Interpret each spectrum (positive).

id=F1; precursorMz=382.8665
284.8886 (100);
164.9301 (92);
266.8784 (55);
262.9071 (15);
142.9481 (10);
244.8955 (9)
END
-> Likely inorganic or metal-containing ion. Elutes at 979 s. CE 22.5.

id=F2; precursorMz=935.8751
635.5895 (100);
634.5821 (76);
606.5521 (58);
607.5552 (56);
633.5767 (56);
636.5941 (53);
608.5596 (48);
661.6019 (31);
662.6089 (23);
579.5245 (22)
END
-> Ion formula C58H115N2O6+; adduct and structure open. Another ion of the same compound would help confirm this. Elutes at 910 s. CE 22.5.

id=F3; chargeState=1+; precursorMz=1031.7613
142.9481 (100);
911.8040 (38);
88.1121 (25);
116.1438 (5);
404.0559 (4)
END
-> By mass alone: 116.1438 C7H18N+, 88.1121 C5H14N+. Formula: undetermined. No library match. Elutes at 913 s. CE 22.5.

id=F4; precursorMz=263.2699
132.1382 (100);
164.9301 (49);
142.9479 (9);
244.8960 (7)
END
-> Best ion formula, uncertain: C14H35N2O2+. Elutes at 972 s. CE 22.5.

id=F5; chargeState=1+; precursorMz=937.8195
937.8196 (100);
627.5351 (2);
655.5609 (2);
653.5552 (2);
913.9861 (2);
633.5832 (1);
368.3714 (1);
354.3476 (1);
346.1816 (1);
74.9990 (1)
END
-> Ion formula C59H110NaO6+; adduct and structure open. Another ion of the same compound would help confirm this. Elutes at 915 s. CE 22.5.

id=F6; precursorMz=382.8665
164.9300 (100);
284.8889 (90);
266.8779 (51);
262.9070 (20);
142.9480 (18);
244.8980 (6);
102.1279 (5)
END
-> Likely inorganic or metal-containing ion. Elutes at 922 s. CE 22.5.

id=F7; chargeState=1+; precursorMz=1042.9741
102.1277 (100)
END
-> Best ion formula, uncertain: C67H128NO6+. Elutes at 910 s. CE 22.5.

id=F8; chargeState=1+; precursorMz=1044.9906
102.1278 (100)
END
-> Best ion formula, uncertain: C67H130NO6+. Elutes at 927 s. CE 22.5.

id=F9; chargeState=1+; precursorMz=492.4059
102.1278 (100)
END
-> Best ion formula, uncertain: C30H54NO4+. Elutes at 997 s. CE 22.5.

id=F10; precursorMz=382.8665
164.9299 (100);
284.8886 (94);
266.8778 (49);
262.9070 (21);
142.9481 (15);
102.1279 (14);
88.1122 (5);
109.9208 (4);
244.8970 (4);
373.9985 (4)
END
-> Likely inorganic or metal-containing ion. Elutes at 1028 s. CE 22.5.

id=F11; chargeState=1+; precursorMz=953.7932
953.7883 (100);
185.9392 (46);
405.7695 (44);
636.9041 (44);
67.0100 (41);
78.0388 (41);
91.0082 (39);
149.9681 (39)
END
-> Ion formula C59H110KO6+; adduct and structure open. Another ion of the same compound would help confirm this. Much of the strong signal is not assigned to this ion. Elutes at 910 s. CE 22.5.

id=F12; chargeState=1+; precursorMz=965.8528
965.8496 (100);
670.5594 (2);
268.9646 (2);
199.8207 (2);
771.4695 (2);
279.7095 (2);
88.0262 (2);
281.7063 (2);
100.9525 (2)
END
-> Best ion formula, uncertain: C63H113O6+. This scan alone may not settle the call. Elutes at 925 s. CE 22.5.

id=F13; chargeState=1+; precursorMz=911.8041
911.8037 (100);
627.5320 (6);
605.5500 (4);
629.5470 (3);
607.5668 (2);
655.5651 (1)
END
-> Likely formula C57H108O6 ([M+Na]+, ion C57H108NaO6+). Class: Glycerolipids. Elutes at 913 s. CE 22.5.

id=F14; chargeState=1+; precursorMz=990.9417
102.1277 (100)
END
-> Best ion formula, uncertain: C63H124NO6+. This scan alone may not settle the call. Elutes at 914 s. CE 22.5.

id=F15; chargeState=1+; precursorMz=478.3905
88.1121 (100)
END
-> Ion formula C29H52NO4+; adduct and structure open. Elutes at 947 s. CE 22.5.

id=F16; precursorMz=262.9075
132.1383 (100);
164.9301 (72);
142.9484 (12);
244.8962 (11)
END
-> Likely inorganic or metal-containing ion. The spectrum may be mixed. Elutes at 988 s. CE 22.5.

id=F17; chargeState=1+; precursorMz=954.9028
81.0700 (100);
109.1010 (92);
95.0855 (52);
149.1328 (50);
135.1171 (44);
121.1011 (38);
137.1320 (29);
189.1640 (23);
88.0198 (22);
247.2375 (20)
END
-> By mass alone: 149.1328 C11H17+, 137.1320 C10H17+, 135.1171 C10H15+, 121.1011 C9H13+, 109.1010 C8H13+, 95.0855 C7H11+, 81.0700 C6H9+. Formula: undetermined. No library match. Elutes at 945 s. CE 22.5.

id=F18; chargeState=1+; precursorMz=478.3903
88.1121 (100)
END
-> Ion formula C29H52NO4+; adduct and structure open. This scan alone may not settle the call. Elutes at 995 s. CE 22.5.

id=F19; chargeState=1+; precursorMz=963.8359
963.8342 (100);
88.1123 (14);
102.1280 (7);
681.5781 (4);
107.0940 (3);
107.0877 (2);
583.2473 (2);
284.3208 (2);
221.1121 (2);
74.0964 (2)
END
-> Ion formula C61H112NaO6+; adduct and structure open. Another ion of the same compound would help confirm this. Elutes at 909 s. CE 22.5.

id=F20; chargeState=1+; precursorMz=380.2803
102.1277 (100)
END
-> Best ion formula, uncertain: C22H38NO4+. This scan alone may not settle the call. Elutes at 1012 s. CE 22.5.

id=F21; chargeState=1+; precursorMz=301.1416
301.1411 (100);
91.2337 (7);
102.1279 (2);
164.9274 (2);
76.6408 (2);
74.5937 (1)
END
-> Ion formula C16H22NaO4+; adduct and structure open. Another ion of the same compound would help confirm this. Elutes at 965 s. CE 22.5.

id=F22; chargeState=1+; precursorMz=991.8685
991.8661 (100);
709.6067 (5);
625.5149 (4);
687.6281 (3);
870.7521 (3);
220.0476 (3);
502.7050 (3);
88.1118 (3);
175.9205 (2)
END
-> Best ion formula, uncertain: C65H115O6+. This scan alone may not settle the call. Elutes at 925 s. CE 22.5.

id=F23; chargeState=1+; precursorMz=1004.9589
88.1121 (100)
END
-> Best ion formula, uncertain: C64H126NO6+. Elutes at 927 s. CE 22.5.

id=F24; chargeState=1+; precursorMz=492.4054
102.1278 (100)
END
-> Best ion formula, uncertain: C30H54NO4+. Elutes at 910 s. CE 22.5.

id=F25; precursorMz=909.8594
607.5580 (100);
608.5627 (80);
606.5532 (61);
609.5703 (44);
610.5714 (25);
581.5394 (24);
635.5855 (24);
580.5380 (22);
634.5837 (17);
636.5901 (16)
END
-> Ion formula C56H113N2O6+; adduct and structure open. Another ion of the same compound would help confirm this. Elutes at 911 s. CE 22.5.

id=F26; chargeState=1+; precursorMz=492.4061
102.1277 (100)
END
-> Best ion formula, uncertain: C30H54NO4+. This scan alone may not settle the call. Elutes at 966 s. CE 22.5.

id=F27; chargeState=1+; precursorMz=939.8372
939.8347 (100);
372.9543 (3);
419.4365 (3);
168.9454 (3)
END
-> Ion formula C59H112NaO6+; adduct and structure open. Another ion of the same compound would help confirm this. Elutes at 927 s. CE 22.5.

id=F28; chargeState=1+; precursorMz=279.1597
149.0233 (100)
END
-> Likely formula C16H22O4 ([M+H]+, ion C16H23O4+). Class: Benzene and substituted derivatives. Elutes at 965 s. CE 22.5.
Structure candidates for C16H22O4 [M+H]+, most likely first: Dibutyl phthalate, CCCCOC(=O)c1ccccc1C(=O)OCCCC: 44%; Diisobutyl phthalate, CC(C)COC(=O)c1ccccc1C(=O)OCC(C)C: 7%; Butyl isobutyl phthalate, CCCCOC(=O)c1ccccc1C(=O)OCC(C)C: 5%; not listed: 44%

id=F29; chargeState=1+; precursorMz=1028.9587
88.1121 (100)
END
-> Best ion formula, uncertain: C66H126NO6+. Elutes at 909 s. CE 22.5.

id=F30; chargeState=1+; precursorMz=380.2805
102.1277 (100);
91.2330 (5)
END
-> Best ion formula, uncertain: C22H38NO4+. This scan alone may not settle the call. Elutes at 964 s. CE 22.5.

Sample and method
Species: Homo sapiens
Instrument: Thermo Q Exactive Orbitrap
Run details: time: 24 h; strain: HepG2; method: Reversed phase; Acquity CSH C18 (100 x 2.1mm, 1.7um); material: HepG2 cells; treatment: desaturase inhibitor; variable: SDC_i
Dataset: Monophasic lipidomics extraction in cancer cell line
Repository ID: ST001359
